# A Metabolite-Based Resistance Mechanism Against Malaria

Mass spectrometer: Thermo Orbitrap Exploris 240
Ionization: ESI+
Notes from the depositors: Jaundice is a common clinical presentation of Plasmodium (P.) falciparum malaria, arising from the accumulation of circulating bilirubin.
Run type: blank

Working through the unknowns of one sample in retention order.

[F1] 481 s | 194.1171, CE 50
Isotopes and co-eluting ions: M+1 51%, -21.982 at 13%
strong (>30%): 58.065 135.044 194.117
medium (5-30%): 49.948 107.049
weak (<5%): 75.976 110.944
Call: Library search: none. Formula: undetermined. Mass differences fit C3H9N to 135.044.

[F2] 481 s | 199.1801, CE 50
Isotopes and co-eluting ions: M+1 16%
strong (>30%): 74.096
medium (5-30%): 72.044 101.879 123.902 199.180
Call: C11H23N2O+; most likely C11H22N2O as [M+H]+. No structure assigned.
Peak formulas, by exact mass: 72.044 C3H6NO+; 74.096 C4H12N+; 199.180 C11H23N2O+ (precursor)

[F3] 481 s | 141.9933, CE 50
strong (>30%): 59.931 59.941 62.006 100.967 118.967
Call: Reads as inorganic or metal-containing ion. The spectrum may be mixed.

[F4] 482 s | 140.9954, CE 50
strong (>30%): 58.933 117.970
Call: Reads as inorganic or metal-containing ion. This scan alone may not settle the call.

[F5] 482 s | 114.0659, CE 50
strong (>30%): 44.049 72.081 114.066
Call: C4H8N3O+; most likely C4H7N3O as [M+H]+. No structure assigned. This scan alone may not settle the call. The spectrum may be mixed.
Peak formulas, by exact mass: 44.049 C2H6N+; 114.066 C4H8N3O+ (precursor)
Chance of each structure for C4H7N3O [M+H]+: 0.31 Creatinine, CN1CC(=O)NC1=N; 0.69 other

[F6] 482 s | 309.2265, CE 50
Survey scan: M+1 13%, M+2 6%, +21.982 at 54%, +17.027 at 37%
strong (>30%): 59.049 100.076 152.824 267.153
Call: Tentative composition C15H33O6+. Some main peaks are unassigned, so the spectrum may be mixed.

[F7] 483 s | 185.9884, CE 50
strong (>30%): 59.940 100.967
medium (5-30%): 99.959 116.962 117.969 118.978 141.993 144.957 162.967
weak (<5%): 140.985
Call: Reads as inorganic or metal-containing ion. The spectrum may be mixed.

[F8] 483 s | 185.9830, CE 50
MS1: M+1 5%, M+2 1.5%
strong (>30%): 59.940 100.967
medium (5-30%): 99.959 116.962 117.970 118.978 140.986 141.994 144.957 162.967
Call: Reads as inorganic or metal-containing ion.

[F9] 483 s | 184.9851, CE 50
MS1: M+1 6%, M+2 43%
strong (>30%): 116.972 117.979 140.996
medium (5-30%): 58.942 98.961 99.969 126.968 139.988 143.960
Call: Reads as inorganic or metal-containing ion.

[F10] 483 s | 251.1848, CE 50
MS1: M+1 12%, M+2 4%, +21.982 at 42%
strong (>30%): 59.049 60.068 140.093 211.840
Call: Tentative composition C12H27O5+. Some main peaks are unassigned, so the spectrum may be mixed.

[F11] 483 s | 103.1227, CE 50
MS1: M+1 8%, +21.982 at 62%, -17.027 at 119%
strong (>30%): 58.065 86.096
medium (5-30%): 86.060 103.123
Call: C5H15N2+; most likely C5H14N2 as [M+H]+. No structure assigned.
Peak formulas, by exact mass: 58.065 C3H8N+; 86.096 C5H12N+; 103.123 C5H15N2+ (precursor)
Chance of each structure for C5H14N2 [M+H]+: 0.25 Dimethylaminopropylamine, CN(C)CCCN; 0.11 2-methylbutane-1,1-diamine, CCC(C)C(N)N; 0.08 N-Isopropylethylenediamine, CC(C)NCCN; 0.56 other

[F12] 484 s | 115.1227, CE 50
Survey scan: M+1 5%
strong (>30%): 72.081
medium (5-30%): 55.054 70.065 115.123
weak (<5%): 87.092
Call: C6H15N2+; most likely C6H14N2 as [M+H]+. No structure assigned.
Peak formulas, by exact mass: 55.054 C4H7+; 70.065 C4H8N+; 72.081 C4H10N+; 87.092 C4H11N2+; 115.123 C6H15N2+ (precursor)
Chance of each structure for C6H14N2 [M+H]+: 0.05 2,4,5-trimethylimidazolidine, CC1NC(C)C(C)N1; 0.04 2-methyl-1,3-diazepane, CC1NCCCCN1; 0.04 N'-ethenylbutane-1,4-diamine, C=CNCCCCN; 0.03 2-(aziridin-1-yl)-2-methylpropan-1-amine, CC(C)(CN)N1CC1; 0.84 other

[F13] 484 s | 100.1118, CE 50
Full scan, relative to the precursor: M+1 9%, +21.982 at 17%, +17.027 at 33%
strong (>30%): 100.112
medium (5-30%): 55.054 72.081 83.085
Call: C6H14N+; most likely C6H13N as [M+H]+. No structure assigned. Class: Organonitrogen compounds.
Peak formulas, by exact mass: 55.054 C4H7+; 72.081 C4H10N+; 83.085 C6H11+; 100.112 C6H14N+ (precursor)
Chance of each structure for C6H13N [M+H]+: 0.12 Cyclohexylamine, NC1CCCCC1; 0.04 2,2,3,3-tetramethylaziridine, CC1(C)NC1(C)C; 0.84 other

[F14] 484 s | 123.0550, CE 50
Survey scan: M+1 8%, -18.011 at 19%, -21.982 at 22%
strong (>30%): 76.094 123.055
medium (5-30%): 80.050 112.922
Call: Composition C6H7N2O+; not identified further. This scan alone may not settle the call.

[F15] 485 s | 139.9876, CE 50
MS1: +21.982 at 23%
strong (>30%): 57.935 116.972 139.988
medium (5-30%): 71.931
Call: Reads as inorganic or metal-containing ion. This scan alone may not settle the call.

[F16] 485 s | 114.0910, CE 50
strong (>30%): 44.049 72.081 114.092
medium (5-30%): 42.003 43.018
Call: Tentative composition C6H12NO+. The spectrum may be mixed.
Peak formulas, by exact mass: 43.018 C2H3O+; 44.049 C2H6N+; 72.081 C4H10N+; 114.092 C6H12NO+ (precursor)

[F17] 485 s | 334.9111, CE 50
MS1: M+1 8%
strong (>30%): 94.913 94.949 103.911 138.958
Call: Reads as inorganic or metal-containing ion.

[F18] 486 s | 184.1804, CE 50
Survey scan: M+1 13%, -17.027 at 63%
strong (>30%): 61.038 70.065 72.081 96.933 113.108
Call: Tentative composition C10H22N3+.
Peak formulas, by exact mass: 70.065 C4H8N+; 72.081 C4H10N+; 113.108 C6H13N2+
Chance of each structure for C10H21N3 [M+H]+: 0.09 2-(4-but-3-enylpiperazin-1-yl)ethanamine, C=CCCN1CCN(CCN)CC1; 0.04 N'-(3,4,5,6-tetrahydro-2H-azepin-7-yl)butane-1,4-diamine, NCCCCNC1=NCCCCC1; 0.87 other

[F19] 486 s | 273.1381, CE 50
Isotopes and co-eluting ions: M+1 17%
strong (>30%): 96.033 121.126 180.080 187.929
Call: Tentative composition C19H17N2+. This scan alone may not settle the call. Some main peaks are unassigned, so the spectrum may be mixed.

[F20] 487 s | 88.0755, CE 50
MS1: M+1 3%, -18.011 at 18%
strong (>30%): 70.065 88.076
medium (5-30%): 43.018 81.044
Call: C4H10NO+; most likely C4H9NO as [M+H]+. No structure assigned.
Peak formulas, by exact mass: 43.018 C2H3O+; 70.065 C4H8N+; 88.076 C4H10NO+ (precursor)
Chance of each structure for C4H9NO [M+H]+: 0.16 2-(1-Aziridinyl)ethanol, OCCN1CC1; 0.84 other

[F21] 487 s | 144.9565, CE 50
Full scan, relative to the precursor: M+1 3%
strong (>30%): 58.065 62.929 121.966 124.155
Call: Reads as inorganic or metal-containing ion. This scan alone may not settle the call.

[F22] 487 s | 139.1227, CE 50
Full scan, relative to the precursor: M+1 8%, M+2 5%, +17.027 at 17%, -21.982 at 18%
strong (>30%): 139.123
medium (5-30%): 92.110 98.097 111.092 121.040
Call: Composition C8H15N2+; not identified further.

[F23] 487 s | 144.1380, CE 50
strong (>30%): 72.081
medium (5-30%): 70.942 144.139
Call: Composition C8H18NO+; not identified further. This scan alone may not settle the call. The spectrum may be mixed.
Peak formulas, by exact mass: 72.081 C4H10N+; 144.139 C8H18NO+ (precursor)

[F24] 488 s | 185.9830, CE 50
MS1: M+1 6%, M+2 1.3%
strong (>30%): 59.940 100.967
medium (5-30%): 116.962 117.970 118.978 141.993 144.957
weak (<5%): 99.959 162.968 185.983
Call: Reads as inorganic or metal-containing ion.

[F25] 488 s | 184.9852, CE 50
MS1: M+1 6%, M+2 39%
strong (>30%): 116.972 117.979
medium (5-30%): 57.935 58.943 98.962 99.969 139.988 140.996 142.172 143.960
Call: Reads as inorganic or metal-containing ion.

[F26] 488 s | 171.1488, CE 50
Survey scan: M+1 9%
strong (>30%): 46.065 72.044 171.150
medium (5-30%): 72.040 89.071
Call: C9H19N2O+; most likely C9H18N2O as [M+H]+. No structure assigned. Class: Organic carbonic acids and derivatives.
Peak formulas, by exact mass: 46.065 C2H8N+; 72.044 C3H6NO+; 89.071 C3H9N2O+; 171.150 C9H19N2O+ (precursor)

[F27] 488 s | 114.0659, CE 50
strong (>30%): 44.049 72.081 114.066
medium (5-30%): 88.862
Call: C4H8N3O+; most likely C4H7N3O as [M+H]+. No structure assigned. The spectrum may be mixed.
Peak formulas, by exact mass: 44.049 C2H6N+; 114.066 C4H8N3O+ (precursor)
Chance of each structure for C4H7N3O [M+H]+: 0.26 Creatinine, CN1CC(=O)NC1=N; 0.74 other

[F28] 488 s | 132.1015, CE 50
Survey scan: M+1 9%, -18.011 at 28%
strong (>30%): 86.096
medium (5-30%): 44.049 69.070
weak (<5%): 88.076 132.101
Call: [M+H]+ of C6H13NO2; probably Leucine, CC(C)CC(N)C(=O)O or a near isomer. Class: Carboxylic acids and derivatives.
Peak formulas, by exact mass: 44.049 C2H6N+; 69.070 C5H9+; 86.096 C5H12N+; 88.076 C4H10NO+; 132.101 C6H14NO2+ (precursor)
Chance of each structure for C6H13NO2 [M+H]+: 0.82 Leucine, CC(C)CC(N)C(=O)O; 0.18 other

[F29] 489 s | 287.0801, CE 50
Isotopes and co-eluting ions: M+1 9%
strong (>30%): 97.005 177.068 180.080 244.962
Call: Tentative composition C9H21O6P2+. This scan alone may not settle the call. Some main peaks are unassigned, so the spectrum may be mixed.

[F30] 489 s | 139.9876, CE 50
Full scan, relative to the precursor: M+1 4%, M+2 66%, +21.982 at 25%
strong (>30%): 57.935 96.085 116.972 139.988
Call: Reads as inorganic or metal-containing ion. This scan alone may not settle the call.
